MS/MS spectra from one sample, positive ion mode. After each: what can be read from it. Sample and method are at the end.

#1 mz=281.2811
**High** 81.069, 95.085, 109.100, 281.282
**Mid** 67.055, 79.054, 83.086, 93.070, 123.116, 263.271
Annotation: Likely formula C19H36O ([M+H]+, ion C19H37O+). Confidence 0.73. tR 8.9 min.
Assigned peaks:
- m/z 281.282 C19H37O+ precursor
- m/z 263.271 C19H35+ loss of H2O
- m/z 123.116 C9H15+ loss of C10H22O
- m/z 109.100 C8H13+ loss of C11H24O
- m/z 95.085 C7H11+ loss of C12H26O
- m/z 93.070 C7H9+ loss of C12H28O
- m/z 83.086 C6H11+ loss of C13H26O
- m/z 81.069 C6H9+
- m/z 79.054 C6H7+
- m/z 67.055 C5H7+

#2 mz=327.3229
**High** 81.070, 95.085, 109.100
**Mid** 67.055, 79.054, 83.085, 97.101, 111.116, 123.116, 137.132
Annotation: Likely formula C21H42O2 ([M+H]+, ion C21H43O2+). Confidence 0.85. tR 9.0 min.
Chance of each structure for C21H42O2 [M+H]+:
- henicos-12-ene-1,2-diol, CCCCCCCCC=CCCCCCCCCCC(O)CO 7%
- 10-hydroxyhenicosan-2-one, CCCCCCCCCCCC(O)CCCCCCCC(C)=O 3%
- something else 90%
Assigned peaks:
- m/z 137.132 C10H17+ loss of C11H26O2
- m/z 123.116 C9H15+
- m/z 111.116 C8H15+
- m/z 109.100 C8H13+
- m/z 97.101 C7H13+
- m/z 95.085 C7H11+
- m/z 83.085 C6H11+
- m/z 81.070 C6H9+
- m/z 79.054 C6H7+
- m/z 67.055 C5H7+

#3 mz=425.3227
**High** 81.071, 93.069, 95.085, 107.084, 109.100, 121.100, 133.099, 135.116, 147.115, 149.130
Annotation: Likely formula C25H44O5 ([M+H]+, ion C25H45O5+). Confidence 0.76. tR 9.1 min.
Assigned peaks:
- m/z 135.116 C10H15+
- m/z 133.099 C10H13+
- m/z 121.100 C9H13+
- m/z 109.100 C8H13+
- m/z 107.084 C8H11+
- m/z 95.085 C7H11+
- m/z 93.069 C7H9+
- m/z 81.071 C6H9+

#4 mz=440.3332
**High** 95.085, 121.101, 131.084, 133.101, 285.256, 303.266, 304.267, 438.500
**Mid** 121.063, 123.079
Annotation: Likely formula C25H42O5 ([M+NH4]+, ion C25H46NO5+). This scan alone may not settle the call. Confidence 0.91. tR 9.2 min.
Assigned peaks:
- m/z 303.266 C21H35O+ loss of C4H11NO4
- m/z 133.101 C10H13+
- m/z 131.084 C10H11+
- m/z 123.079 C8H11O+
- m/z 121.101 C9H13+
- m/z 121.063 C8H9O+
- m/z 95.085 C7H11+

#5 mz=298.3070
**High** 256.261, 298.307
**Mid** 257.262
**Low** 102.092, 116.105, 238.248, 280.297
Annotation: Likely formula C19H39NO ([M+H]+, ion C19H40NO+). Likely class: Fatty Acyls. Confidence 0.99. tR 9.3 min.
Chance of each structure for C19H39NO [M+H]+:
- Hexadecanoic acid propylamide, CCCCCCCCCCCCCCCC(=O)NCCC 15%
- Palmitoylisopropylamide, CCCCCCCCCCCCCCCC(=O)NC(C)C 9%
- something else 76%
Assigned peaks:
- m/z 298.307 C19H40NO+ precursor
- m/z 280.297 C19H38N+ loss of H2O
- m/z 256.261 C16H34NO+ loss of C3H6
- m/z 116.105 C6H14NO+ loss of C13H26
- m/z 102.092 C5H12NO+ loss of C14H28

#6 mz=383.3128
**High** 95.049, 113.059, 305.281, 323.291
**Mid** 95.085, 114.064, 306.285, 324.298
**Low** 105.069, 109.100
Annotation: Likely formula C23H42O4 ([M+H]+, ion C23H43O4+). Confidence 0.85. tR 9.3 min.
Chance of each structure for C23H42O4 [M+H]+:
- [(E)-2-hydroxy-4-oxohenicos-5-enyl] acetate, CCCCCCCCCCCCCCCC=CC(=O)CC(O)COC(C)=O 31%
- [(2R,3R,4R)-4-hexadecyl-2-methyl-5-oxooxolan-3-yl] acetate, CCCCCCCCCCCCCCCCC1C(=O)OC(C)C1OC(C)=O 4%
- Plakevulin A, CCCCCCCCCCCCCCCCC1(O)C=CC(O)C1C(=O)OC 4%
- something else 61%
Assigned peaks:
- m/z 323.291 C21H39O2+ loss of C2H4O2
- m/z 305.281 C21H37O+ loss of C2H6O3
- m/z 113.059 C6H9O2+
- m/z 109.100 C8H13+
- m/z 105.069 C8H9+
- m/z 95.085 C7H11+
- m/z 95.049 C6H7O+

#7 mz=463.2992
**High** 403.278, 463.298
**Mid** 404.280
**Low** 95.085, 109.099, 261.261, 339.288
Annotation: Ion formula probably C25H44NaO6+. tR 9.5 min.
Assigned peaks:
- m/z 463.298 C25H44NaO6+ precursor
- m/z 403.278 C23H40NaO4+ loss of C2H4O2
- m/z 95.085 C7H11+

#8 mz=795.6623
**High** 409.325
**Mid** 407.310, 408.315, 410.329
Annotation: Likely formula C23H46O4 ([2M+Na]+, ion C46H92NaO8+). Likely class: Fatty Acyls. This ion alone may not settle the call. Confidence 0.85. tR 9.5 min.
Assigned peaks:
- m/z 409.325 C23H46NaO4+
- m/z 407.310 C23H44NaO4+

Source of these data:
Source given for the study: food metagenome
Mass spectrometer: maXis
Preparation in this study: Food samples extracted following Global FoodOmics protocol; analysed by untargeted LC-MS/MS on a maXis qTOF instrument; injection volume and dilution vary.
Study design: A large collection of diverse food and beverage samples analysed by untargeted LC-MS/MS under the Global FoodOmics protocol. The data are used to build a food chemical inventory and molecular family trees (Qemistree). There is no experimental intervention.
Method: dilution 1x
Material: avocado
Data set: GFOP - subsets - Qemistree
Accession: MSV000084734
